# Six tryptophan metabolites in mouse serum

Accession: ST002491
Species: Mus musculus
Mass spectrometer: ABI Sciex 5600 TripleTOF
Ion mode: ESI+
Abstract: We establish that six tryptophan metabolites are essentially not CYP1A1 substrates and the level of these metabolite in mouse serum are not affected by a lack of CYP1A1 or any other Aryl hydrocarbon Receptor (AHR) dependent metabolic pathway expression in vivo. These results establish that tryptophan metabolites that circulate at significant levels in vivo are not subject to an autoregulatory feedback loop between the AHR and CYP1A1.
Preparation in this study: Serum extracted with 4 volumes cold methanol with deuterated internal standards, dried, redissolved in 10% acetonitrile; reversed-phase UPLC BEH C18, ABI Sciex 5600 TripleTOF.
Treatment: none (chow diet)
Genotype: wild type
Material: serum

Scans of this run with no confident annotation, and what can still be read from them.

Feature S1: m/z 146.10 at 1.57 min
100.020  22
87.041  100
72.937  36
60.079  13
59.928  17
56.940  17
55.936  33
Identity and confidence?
Likely inorganic or metal-containing ion. A better scan would help confirm this. (p = 0.78)

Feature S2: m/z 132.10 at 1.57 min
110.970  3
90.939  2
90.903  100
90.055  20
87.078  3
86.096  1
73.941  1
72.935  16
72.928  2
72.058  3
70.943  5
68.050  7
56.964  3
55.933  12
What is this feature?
By mass alone: 90.055 C3H8NO2+. No confident formula. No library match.

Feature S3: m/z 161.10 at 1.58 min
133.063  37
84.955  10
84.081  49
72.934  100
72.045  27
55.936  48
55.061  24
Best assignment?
Likely inorganic or metal-containing ion. A better scan would help confirm this. (p = 0.78)

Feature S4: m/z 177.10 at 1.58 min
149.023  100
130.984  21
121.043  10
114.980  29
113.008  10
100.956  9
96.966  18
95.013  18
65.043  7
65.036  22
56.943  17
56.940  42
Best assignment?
Likely inorganic or metal-containing ion. A better scan would help confirm this. (p = 0.78)

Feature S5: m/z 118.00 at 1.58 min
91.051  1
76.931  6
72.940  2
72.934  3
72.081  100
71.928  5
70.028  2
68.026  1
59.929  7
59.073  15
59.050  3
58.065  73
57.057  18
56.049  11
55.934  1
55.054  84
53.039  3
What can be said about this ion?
Likely inorganic or metal-containing ion. A better scan would help confirm this. (p = 0.78)

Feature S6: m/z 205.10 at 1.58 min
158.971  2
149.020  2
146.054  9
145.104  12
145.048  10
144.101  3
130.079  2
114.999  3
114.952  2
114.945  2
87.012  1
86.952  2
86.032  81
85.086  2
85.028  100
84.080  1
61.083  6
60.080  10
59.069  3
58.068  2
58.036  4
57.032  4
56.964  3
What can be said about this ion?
Likely inorganic or metal-containing ion. A better scan would help confirm this. (p = 0.78)

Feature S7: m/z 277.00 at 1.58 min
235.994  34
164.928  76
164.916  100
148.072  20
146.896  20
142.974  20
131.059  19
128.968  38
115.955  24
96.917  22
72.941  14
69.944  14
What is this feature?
Likely inorganic or metal-containing ion. A better scan would help confirm this. (p = 0.78)

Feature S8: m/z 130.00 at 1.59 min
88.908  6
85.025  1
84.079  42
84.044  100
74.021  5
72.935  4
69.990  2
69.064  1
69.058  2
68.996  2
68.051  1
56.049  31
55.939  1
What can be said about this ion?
Likely inorganic or metal-containing ion. A better scan would help confirm this. (p = 0.78)

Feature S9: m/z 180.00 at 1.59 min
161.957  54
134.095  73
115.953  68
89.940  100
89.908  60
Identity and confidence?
Likely inorganic or metal-containing ion. A better scan would help confirm this. (p = 0.78)

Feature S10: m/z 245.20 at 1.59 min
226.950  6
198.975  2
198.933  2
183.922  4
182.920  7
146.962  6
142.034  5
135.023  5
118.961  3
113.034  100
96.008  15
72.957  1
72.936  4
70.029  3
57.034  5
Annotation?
Likely inorganic or metal-containing ion. A better scan would help confirm this. (p = 0.78)

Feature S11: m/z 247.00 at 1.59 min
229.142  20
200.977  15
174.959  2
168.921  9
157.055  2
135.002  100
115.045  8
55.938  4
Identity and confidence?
Likely inorganic or metal-containing ion. A better scan would help confirm this. (p = 0.78)

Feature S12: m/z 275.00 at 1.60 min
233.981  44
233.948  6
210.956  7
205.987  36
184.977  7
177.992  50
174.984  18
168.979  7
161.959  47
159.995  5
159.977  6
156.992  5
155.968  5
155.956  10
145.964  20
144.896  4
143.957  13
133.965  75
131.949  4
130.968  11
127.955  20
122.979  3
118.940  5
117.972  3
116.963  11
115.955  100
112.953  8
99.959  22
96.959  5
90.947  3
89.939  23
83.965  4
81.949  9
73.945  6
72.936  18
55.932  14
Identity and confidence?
Likely inorganic or metal-containing ion. (p = 0.80)

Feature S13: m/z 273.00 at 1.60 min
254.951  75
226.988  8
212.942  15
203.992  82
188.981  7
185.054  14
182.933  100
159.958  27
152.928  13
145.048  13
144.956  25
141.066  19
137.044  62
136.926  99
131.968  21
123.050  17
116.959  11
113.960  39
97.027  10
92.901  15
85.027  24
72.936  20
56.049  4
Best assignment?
Likely inorganic or metal-containing ion. A better scan would help confirm this. (p = 0.78)

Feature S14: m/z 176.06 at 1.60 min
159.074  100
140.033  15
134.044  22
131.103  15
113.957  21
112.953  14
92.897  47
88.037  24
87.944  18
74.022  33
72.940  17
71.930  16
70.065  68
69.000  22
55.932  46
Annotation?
Likely inorganic or metal-containing ion. A better scan would help confirm this. (p = 0.78)

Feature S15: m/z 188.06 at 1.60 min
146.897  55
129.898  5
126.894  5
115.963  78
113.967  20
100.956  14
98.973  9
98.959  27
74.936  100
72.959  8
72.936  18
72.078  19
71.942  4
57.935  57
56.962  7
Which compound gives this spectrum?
Likely inorganic or metal-containing ion. (p = 0.80)

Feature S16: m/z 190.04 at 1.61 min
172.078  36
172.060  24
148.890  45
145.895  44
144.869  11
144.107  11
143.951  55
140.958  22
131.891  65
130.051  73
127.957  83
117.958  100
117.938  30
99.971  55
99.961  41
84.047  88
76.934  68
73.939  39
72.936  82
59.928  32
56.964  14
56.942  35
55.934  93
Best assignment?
Likely inorganic or metal-containing ion. A better scan would help confirm this. (p = 0.78)
